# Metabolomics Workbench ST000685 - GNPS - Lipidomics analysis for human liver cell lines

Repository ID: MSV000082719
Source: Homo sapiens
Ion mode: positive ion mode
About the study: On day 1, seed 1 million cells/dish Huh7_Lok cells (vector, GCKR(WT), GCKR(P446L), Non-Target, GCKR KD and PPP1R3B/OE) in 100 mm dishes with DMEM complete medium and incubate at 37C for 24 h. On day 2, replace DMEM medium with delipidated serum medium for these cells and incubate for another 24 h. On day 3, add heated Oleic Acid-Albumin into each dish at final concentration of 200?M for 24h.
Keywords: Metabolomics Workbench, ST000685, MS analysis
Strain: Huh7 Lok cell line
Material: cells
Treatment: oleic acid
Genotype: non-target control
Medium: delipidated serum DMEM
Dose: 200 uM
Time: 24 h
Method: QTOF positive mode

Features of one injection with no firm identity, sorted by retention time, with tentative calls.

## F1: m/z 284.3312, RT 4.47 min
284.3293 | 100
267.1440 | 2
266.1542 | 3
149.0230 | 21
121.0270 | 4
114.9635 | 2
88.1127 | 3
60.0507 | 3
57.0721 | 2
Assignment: Tentative composition C19H42N+.

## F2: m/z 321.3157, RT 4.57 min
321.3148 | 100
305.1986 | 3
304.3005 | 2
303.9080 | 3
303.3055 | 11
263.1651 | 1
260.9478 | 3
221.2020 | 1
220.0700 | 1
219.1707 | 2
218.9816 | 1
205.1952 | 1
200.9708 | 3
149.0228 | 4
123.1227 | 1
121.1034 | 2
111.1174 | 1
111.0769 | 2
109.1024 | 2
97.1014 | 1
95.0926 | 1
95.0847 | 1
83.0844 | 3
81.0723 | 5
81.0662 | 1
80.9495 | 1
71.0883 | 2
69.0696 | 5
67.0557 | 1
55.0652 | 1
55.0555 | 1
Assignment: The ion is C22H41O+.

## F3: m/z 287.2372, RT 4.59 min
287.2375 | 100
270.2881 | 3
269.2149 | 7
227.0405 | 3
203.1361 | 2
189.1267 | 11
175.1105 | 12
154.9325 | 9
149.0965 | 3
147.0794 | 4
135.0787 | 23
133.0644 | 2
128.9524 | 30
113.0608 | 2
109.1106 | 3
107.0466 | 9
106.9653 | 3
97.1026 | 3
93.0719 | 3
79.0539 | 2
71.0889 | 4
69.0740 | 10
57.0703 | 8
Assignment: Tentative composition C20H31O+.
